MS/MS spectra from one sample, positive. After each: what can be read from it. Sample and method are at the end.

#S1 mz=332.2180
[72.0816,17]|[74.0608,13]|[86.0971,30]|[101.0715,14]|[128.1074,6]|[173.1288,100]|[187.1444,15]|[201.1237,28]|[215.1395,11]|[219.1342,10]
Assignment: Assigned ions: 201.1237 C9H17N2O3+, 187.1444 C9H19N2O2+, 173.1288 C8H17N2O2+, 101.0715 C4H9N2O+, 86.0971 C5H12N+, 72.0816 C4H10N+. C15H30N3O5+; most likely C15H29N3O5 as [M+H]+. No structure assigned. Confidence 1.00. Elutes at 119 s.
Chance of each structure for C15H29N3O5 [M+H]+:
- Thr-Val-Leu, CC(C)CC(NC(=O)C(NC(=O)C(N)C(C)O)C(C)C)C(=O)O (0.20)
- Thr-Val-Ile, CCC(C)C(NC(=O)C(NC(=O)C(N)C(C)O)C(C)C)C(=O)O (0.14)
- none of these (0.66)

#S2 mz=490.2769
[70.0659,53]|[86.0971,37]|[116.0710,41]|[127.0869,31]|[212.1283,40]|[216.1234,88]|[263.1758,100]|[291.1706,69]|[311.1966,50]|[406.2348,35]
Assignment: Ranked ion formulas (unconfirmed): C22H40N3O9+, score 0.27. Low-mass fragments fit 127.0869 C6H11N2O+, 116.0710 C5H10NO2+, 86.0971 C5H12N+, 70.0659 C4H8N+. Possible markers: 86.0971 (leucine or isoleucine immonium), 70.0659 (proline immonium). Elutes at 120 s.

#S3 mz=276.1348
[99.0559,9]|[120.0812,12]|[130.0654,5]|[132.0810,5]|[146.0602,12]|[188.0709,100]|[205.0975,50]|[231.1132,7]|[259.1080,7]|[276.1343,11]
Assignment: Fragment formulas: 205.0975 C11H13N2O2+, 188.0709 C11H10NO2+, 120.0812 C8H10N+. Tentatively Alanyl-tryptophan, CC(N)C(=O)NC(Cc1c[nH]c2ccccc12)C(=O)O or a related isomer (C14H17N3O3, [M+H]+). Class: Carboxylic acids and derivatives. Confidence 0.69. Elutes at 120 s.
Chance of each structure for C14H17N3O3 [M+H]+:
- Alanyl-tryptophan, CC(N)C(=O)NC(Cc1c[nH]c2ccccc12)C(=O)O (0.69)
- CC(N)C(=O)NC(Cc1cc2ccccc2[nH]1)C(=O)O (0.04)
- none of these (0.27)

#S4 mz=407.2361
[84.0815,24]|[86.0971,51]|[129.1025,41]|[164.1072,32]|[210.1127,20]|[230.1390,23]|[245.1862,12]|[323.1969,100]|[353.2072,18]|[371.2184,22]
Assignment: Low-mass fragments fit 164.1072 C10H14NO+, 129.1025 C6H13N2O+, 86.0971 C5H12N+, 84.0815 C5H10N+. Possible markers: 86.0971 (leucine or isoleucine immonium), 84.0815 (lysine or pipecolate immonium). Elutes at 121 s.

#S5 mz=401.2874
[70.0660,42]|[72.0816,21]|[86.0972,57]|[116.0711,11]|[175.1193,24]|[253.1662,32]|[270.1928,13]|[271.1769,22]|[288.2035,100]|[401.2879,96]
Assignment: Tentatively Ile-Arg-Leu, CCC(C)C(N)C(=O)NC(CCCN=C(N)N)C(=O)NC(CC(C)C)C(=O)O or a related isomer (C18H36N6O4, [M+H]+). Class: Polypeptides. Confidence 0.53. Elutes at 124 s.

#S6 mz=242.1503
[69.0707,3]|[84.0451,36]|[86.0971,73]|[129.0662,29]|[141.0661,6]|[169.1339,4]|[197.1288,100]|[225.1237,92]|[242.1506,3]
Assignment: Fragments: 225.1237 C11H17N2O3+, 197.1288 C10H17N2O2+. Tentatively CC(C)CC1NC(=O)C(CCC(N)=O)NC1=O or a related isomer (C11H19N3O3, [M+H]+). Confidence 0.64. Elutes at 124 s.
Chance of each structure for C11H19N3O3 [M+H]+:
- CC(C)CC1NC(=O)C(CCC(N)=O)NC1=O (0.64)
- 3-(5-butan-2-yl-3,6-dioxopiperazin-2-yl)propanamide, CCC(C)C1NC(=O)C(CCC(N)=O)NC1=O (in silico) (0.03)
- none of these (0.33)

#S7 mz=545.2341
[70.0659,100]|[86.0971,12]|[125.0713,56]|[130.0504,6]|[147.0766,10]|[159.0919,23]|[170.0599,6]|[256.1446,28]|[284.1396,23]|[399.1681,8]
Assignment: C25H33N6O8+; most likely C25H32N6O8 as [M+H]+. No structure assigned. A better scan would help confirm this. Confidence 0.86. Elutes at 125 s.
Chance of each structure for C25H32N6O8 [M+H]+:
- NC(=O)CCC(NC(=O)C(CC(=O)O)NC(=O)C(Cc1c[nH]c2ccccc12)NC(=O)C1CCCN1)C(=O)O (in silico) (0.17)
- none of these (0.83)

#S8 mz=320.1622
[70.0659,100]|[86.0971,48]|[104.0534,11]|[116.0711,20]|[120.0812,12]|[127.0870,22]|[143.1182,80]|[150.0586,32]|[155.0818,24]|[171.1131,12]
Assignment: Fragment formulas: 155.0818 C7H11N2O2+, 143.1182 C7H15N2O+, 127.0870 C6H11N2O+, 116.0711 C5H10NO2+, 86.0971 C5H12N+, 70.0659 C4H8N+. C16H22N3O4+; most likely C16H21N3O4 as [M+H]+. No structure assigned. Confidence 0.71. Elutes at 126 s.
Chance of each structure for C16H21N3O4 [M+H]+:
- Pro-Gly-Phe, O=C(CNC(=O)C1CCCN1)NC(Cc1ccccc1)C(=O)O (0.14)
- Phe-Pro-Gly, NC(Cc1ccccc1)C(=O)N1CCCC1C(=O)NCC(=O)O (0.08)
- Gly-Pro-Phe, NCC(=O)N1CCCC1C(=O)NC(Cc1ccccc1)C(=O)O (0.06)
- none of these (0.72)

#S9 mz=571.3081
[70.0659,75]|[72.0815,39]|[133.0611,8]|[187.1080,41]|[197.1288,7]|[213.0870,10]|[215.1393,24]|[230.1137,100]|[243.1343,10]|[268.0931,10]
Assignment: Best ion formula, uncertain: C25H43N6O9+. This spectrum alone may not be enough to confirm it. Confidence 0.56. Elutes at 129 s.

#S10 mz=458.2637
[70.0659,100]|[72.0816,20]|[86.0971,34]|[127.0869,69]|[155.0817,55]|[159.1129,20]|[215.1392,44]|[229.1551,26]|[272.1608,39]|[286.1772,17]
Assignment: Low-mass fragments fit 155.0817 C7H11N2O2+, 127.0869 C6H11N2O+, 86.0971 C5H12N+, 72.0816 C4H10N+, 70.0659 C4H8N+. Possible markers: 86.0971 (leucine or isoleucine immonium), 70.0659 (proline immonium). Elutes at 129 s.

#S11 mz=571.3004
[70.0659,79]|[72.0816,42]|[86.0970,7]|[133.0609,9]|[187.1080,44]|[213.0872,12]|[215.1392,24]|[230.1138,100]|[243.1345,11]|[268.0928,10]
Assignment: Ranked ion formulas (unconfirmed): C29H44N2NaO8+, score 0.12. Low-mass fragments fit 86.0970 C5H12N+, 72.0816 C4H10N+, 70.0659 C4H8N+. Possible markers: 70.0659 (proline immonium). Elutes at 131 s.

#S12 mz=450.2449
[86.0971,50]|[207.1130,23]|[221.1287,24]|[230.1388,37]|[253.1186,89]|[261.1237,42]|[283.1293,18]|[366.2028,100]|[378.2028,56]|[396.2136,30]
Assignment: Reads as magnesium adduct ion (MgC18H39N4O5Cl+). Confidence 0.74. Elutes at 132 s.

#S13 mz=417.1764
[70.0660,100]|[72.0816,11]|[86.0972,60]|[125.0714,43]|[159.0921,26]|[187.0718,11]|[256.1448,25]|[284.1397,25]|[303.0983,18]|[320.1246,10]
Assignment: Main product ions: 125.0714 C6H9N2O+, 86.0972 C5H12N+, 70.0660 C4H8N+. Likely O=C(O)CC(NC(=O)C(Cc1c[nH]c2ccccc12)NC(=O)C1CCCN1)C(=O)O or a close isomer (C20H24N4O6, [M+H]+). Class: Peptidomimetics. Confidence 0.73. Elutes at 134 s.
Chance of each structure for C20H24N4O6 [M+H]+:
- O=C(O)CC(NC(=O)C(Cc1c[nH]c2ccccc12)NC(=O)C1CCCN1)C(=O)O (0.73)
- none of these (0.27)

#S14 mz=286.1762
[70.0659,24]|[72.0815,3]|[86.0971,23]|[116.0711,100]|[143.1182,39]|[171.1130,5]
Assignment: Peaks explained: 171.1130 C8H15N2O2+, 143.1182 C7H15N2O+, 116.0711 C5H10NO2+, 86.0971 C5H12N+, 70.0659 C4H8N+. Tentatively Ala-Val-Pro, CC(N)C(=O)NC(C(=O)N1CCCC1C(=O)O)C(C)C or a related isomer (C13H23N3O4, [M+H]+). Confidence 0.52. Elutes at 136 s.
Chance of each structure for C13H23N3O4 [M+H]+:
- Ala-Val-Pro, CC(N)C(=O)NC(C(=O)N1CCCC1C(=O)O)C(C)C (0.52)
- Val-Ala-Pro, CC(NC(=O)C(N)C(C)C)C(=O)N1CCCC1C(=O)O (0.04)
- CC(C)CC(N)C(=O)NCC(=O)N1CCCC1C(=O)O (0.04)
- none of these (0.40)

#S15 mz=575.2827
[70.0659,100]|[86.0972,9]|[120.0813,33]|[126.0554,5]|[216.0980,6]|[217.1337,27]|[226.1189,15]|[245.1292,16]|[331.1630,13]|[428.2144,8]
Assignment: Fragment formulas: 331.1630 C13H23N4O6+, 245.1292 C14H17N2O2+, 226.1189 C10H16N3O3+, 217.1337 C13H17N2O+, 120.0813 C8H10N+, 70.0659 C4H8N+. Likely NC(=O)CCC(NC(=O)C1CCCN1C(=O)C1CCCN1C(=O)C(N)Cc1ccccc1)C(=O)NC(CO)C(=O)O or a close isomer (C27H38N6O8, [M+H]+). Class: Polypeptides. Confidence 0.73. Elutes at 137 s.
Chance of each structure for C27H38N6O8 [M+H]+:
- NC(=O)CCC(NC(=O)C1CCCN1C(=O)C1CCCN1C(=O)C(N)Cc1ccccc1)C(=O)NC(CO)C(=O)O (0.73)
- none of these (0.27)

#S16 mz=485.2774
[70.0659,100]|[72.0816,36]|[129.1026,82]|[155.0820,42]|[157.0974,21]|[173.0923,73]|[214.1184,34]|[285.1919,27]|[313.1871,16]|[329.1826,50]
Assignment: Low-mass fragments fit 173.0923 C7H13N2O3+, 157.0974 C7H13N2O2+, 155.0820 C7H11N2O2+, 129.1026 C6H13N2O+, 72.0816 C4H10N+, 70.0659 C4H8N+. Possible markers: 70.0659 (proline immonium). Elutes at 142 s.

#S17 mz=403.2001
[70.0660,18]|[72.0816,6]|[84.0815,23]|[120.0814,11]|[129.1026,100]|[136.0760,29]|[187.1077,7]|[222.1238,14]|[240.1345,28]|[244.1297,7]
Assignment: Best ion formula, uncertain: C20H27N4O5+. A better scan would help confirm this. Confidence 0.73. Elutes at 142 s.
Chance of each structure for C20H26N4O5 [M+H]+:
- CC(O)C(NC(=O)C(Cc1c[nH]c2ccccc12)NC(=O)C1CCCN1)C(=O)O (0.47)
- none of these (0.53)

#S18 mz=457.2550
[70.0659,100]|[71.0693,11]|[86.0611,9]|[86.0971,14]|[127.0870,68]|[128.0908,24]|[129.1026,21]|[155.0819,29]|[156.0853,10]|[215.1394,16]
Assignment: Ranked ion formulas (unconfirmed): C22H37N2O8+, score 0.38. Low-mass fragments fit 155.0819 C7H11N2O2+, 129.1026 C6H13N2O+, 127.0870 C6H11N2O+, 86.0971 C5H12N+, 70.0659 C4H8N+. Possible markers: 70.0659 (proline immonium). Elutes at 143 s.

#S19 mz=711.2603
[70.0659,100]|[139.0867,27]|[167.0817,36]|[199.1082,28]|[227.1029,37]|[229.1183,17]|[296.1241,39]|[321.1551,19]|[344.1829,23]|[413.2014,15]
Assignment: Low-mass fragments fit 167.0817 C8H11N2O2+, 139.0867 C7H11N2O+, 70.0659 C4H8N+. Possible markers: 70.0659 (proline immonium). Elutes at 144 s.

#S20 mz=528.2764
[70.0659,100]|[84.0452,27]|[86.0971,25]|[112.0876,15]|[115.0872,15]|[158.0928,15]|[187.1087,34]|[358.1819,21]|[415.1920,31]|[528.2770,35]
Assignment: Fragment formulas: 187.1087 C8H15N2O3+, 115.0872 C5H11N2O+, 112.0876 C5H10N3+, 86.0971 C5H12N+, 84.0452 C4H6NO+, 70.0659 C4H8N+. Best ion formula, uncertain: C22H38N7O8+. Confidence 0.53. Elutes at 148 s.

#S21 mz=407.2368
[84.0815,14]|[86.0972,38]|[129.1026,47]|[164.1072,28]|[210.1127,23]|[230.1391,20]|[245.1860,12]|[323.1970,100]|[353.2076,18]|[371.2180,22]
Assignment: Low-mass fragments fit 164.1072 C10H14NO+, 129.1026 C6H13N2O+, 86.0972 C5H12N+, 84.0815 C5H10N+. Possible markers: 86.0972 (leucine or isoleucine immonium). Elutes at 150 s.

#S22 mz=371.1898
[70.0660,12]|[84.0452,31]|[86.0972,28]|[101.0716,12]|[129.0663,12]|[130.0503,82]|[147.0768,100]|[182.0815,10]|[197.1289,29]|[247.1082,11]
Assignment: Low-mass fragments fit 147.0768 C5H11N2O3+, 130.0503 C5H8NO3+, 129.0663 C5H9N2O2+, 101.0716 C4H9N2O+, 86.0972 C5H12N+, 84.0452 C4H6NO+. Possible markers: 86.0972 (leucine or isoleucine immonium), 84.0452 (glutamate or glutamine fragment). Elutes at 150 s.

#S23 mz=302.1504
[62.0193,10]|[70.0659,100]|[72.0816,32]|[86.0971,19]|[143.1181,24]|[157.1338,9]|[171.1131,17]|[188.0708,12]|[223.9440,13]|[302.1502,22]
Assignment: Peaks explained: 143.1181 C7H15N2O+, 86.0971 C5H12N+, 72.0816 C4H10N+, 70.0659 C4H8N+. Likely prolyltryptophan, O=C(O)C(Cc1c[nH]c2ccccc12)NC(=O)C1CCCN1 or a close isomer (C16H19N3O3, [M+H]+). Class: Carboxylic acids and derivatives. Confidence 0.75. Elutes at 151 s.
Chance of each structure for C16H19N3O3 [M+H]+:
- prolyltryptophan, O=C(O)C(Cc1c[nH]c2ccccc12)NC(=O)C1CCCN1 (0.75)
- none of these (0.25)

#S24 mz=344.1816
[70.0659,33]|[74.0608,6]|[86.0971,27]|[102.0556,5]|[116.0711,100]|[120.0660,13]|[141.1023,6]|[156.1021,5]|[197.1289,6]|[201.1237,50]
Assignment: Fragments: 201.1237 C9H17N2O3+, 197.1289 C10H17N2O2+, 120.0660 C4H10NO3+, 116.0711 C5H10NO2+, 86.0971 C5H12N+, 70.0659 C4H8N+. Tentatively Asp-Ile-Pro, CCC(C)C(NC(=O)C(N)CC(=O)O)C(=O)N1CCCC1C(=O)O or a related isomer (C15H25N3O6, [M+H]+). Confidence 0.57. Elutes at 153 s.
Chance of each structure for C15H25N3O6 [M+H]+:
- Asp-Ile-Pro, CCC(C)C(NC(=O)C(N)CC(=O)O)C(=O)N1CCCC1C(=O)O (0.57)
- Asp-Leu-Pro, CC(C)CC(NC(=O)C(N)CC(=O)O)C(=O)N1CCCC1C(=O)O (0.05)
- none of these (0.38)

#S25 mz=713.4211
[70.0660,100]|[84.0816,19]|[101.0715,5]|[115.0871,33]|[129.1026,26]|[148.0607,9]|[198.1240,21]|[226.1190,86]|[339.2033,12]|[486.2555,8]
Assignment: Fragments: 226.1190 C10H16N3O3+, 129.1026 C6H13N2O+, 115.0871 C5H11N2O+, 70.0660 C4H8N+. C32H57N8O10+; most likely C32H56N8O10 as [M+H]+. No structure assigned. Confidence 0.85. Elutes at 153 s.

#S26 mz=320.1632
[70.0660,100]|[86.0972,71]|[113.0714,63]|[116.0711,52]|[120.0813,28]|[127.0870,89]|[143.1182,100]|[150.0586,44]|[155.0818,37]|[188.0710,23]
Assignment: Peaks explained: 143.1182 C7H15N2O+, 70.0660 C4H8N+. Best ion formula, uncertain: C16H22N3O4+. Confidence 0.72. Elutes at 153 s.
Chance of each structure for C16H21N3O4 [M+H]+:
- Pro-Gly-Phe, O=C(CNC(=O)C1CCCN1)NC(Cc1ccccc1)C(=O)O (0.13)
- Phe-Pro-Gly, NC(Cc1ccccc1)C(=O)N1CCCC1C(=O)NCC(=O)O (0.08)
- Gly-Pro-Phe, NCC(=O)N1CCCC1C(=O)NC(Cc1ccccc1)C(=O)O (0.06)
- none of these (0.73)

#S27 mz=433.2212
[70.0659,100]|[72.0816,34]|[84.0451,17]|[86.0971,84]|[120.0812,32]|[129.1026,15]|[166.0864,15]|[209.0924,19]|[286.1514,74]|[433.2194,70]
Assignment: Main product ions: 286.1514 C11H20N5O4+, 209.0924 C10H13N2O3+, 120.0812 C8H10N+, 86.0971 C5H12N+, 72.0816 C4H10N+, 70.0659 C4H8N+. C20H29N6O5+; most likely C20H28N6O5 as [M+H]+. No structure assigned. Confidence 0.82. Elutes at 154 s.
Chance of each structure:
- N=C(N)NCCCC(NC(=O)C1CCC(=O)N1)C(=O)NC(Cc1ccccc1)C(=O)O as [M+H]+ (in silico) (0.16)
- Glu-Arg-Phe, NC(N)=NCCCC(NC(=O)C(N)CCC(=O)O)C(=O)NC(Cc1ccccc1)C(=O)O as [M+H-H2O]+ (0.05)
- none of these (0.79)

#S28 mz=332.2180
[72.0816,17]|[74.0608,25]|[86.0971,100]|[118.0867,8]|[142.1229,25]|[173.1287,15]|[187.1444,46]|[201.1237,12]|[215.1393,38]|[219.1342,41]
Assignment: Peaks explained: 219.1342 C9H19N2O4+, 215.1393 C10H19N2O3+, 187.1444 C9H19N2O2+, 142.1229 C8H16NO+, 86.0971 C5H12N+, 74.0608 C3H8NO+. Tentatively Ile-Thr-Val, CCC(C)C(N)C(=O)NC(C(=O)NC(C(=O)O)C(C)C)C(C)O or a related isomer (C15H29N3O5, [M+H]+). Class: Polypeptides. Confidence 0.52. Elutes at 157 s.
Chance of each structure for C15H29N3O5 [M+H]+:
- Ile-Thr-Val, CCC(C)C(N)C(=O)NC(C(=O)NC(C(=O)O)C(C)C)C(C)O (0.41)
- Leu-Thr-Val, CC(C)CC(N)C(=O)NC(C(=O)NC(C(=O)O)C(C)C)C(C)O (0.07)
- none of these (0.52)

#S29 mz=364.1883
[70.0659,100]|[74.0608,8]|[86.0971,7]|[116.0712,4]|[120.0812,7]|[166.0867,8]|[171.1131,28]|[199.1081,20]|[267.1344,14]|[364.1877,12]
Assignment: Main product ions: 199.1081 C9H15N2O3+, 171.1131 C8H15N2O2+, 70.0659 C4H8N+. Likely Pro-Thr-Phe, CC(O)C(NC(=O)C1CCCN1)C(=O)NC(Cc1ccccc1)C(=O)O or a close isomer (C18H25N3O5, [M+H]+). Confidence 0.72. Elutes at 160 s.
Chance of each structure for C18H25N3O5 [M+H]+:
- Pro-Thr-Phe, CC(O)C(NC(=O)C1CCCN1)C(=O)NC(Cc1ccccc1)C(=O)O (0.72)
- none of these (0.28)

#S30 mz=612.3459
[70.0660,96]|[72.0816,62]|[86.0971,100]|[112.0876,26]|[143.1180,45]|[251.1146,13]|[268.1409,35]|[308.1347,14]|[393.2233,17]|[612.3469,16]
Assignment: Best ion formula, uncertain: C26H46N9O8+. A better scan would help confirm this. Confidence 0.70. Elutes at 163 s.

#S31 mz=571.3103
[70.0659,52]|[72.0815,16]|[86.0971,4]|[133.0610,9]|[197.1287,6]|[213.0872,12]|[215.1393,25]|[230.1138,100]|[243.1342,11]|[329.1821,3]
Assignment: Low-mass fragments fit 72.0815 C4H10N+, 70.0659 C4H8N+. Possible markers: 70.0659 (proline immonium). Elutes at 166 s.

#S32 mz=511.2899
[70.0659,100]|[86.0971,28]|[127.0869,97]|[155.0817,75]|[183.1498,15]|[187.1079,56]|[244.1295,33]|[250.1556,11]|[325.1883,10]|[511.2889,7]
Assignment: Main product ions: 187.1079 C8H15N2O3+, 155.0817 C7H11N2O2+, 127.0869 C6H11N2O+, 70.0659 C4H8N+. Best ion formula, uncertain: C23H39N6O7+. Confidence 0.58. Elutes at 166 s.
Chance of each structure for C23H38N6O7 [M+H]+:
- CC(C)CC(NC(=O)C1CCCN1C(=O)CN)C(=O)NCC(=O)N1CCCC1C(=O)NC(C)C(=O)O (in silico) (0.10)
- none of these (0.90)

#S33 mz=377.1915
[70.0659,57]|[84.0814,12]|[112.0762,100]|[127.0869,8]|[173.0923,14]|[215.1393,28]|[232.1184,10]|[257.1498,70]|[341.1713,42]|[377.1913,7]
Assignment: Ranked ion formulas (unconfirmed): C16H29N2O8+, score 0.55. The first would be C16H28N2O8 as [M+H]+. Assuming C16H29N2O8+: fragments: 257.1498 C12H21N2O4+, 112.0762 C6H10NO+, 70.0659 C4H8N+. Precursor loses 2 H2O to 341.1713, C6H10O5 to 215.1393. Elutes at 170 s.

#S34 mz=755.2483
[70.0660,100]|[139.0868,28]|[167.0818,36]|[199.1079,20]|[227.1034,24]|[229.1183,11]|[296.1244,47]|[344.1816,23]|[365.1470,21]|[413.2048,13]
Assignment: Peaks explained: 344.1816 C15H26N3O6+, 296.1244 C13H18N3O5+, 227.1034 C10H15N2O4+, 70.0660 C4H8N+. Best ion formula, uncertain: C27H44N6O17P+. Confidence 0.53. Elutes at 170 s.

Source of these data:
Source: Bacteroides thetaiotaomicron
Instrument: Q Exactive
Study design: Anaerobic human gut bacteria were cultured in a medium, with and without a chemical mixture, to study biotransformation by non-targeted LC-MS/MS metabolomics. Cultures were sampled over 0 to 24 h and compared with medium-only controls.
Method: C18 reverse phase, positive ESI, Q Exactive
Strain: VPI-5482
Time: 18 h
Treatment: no chemical mixture (control)
Extract: methanol-water 1:1
Title: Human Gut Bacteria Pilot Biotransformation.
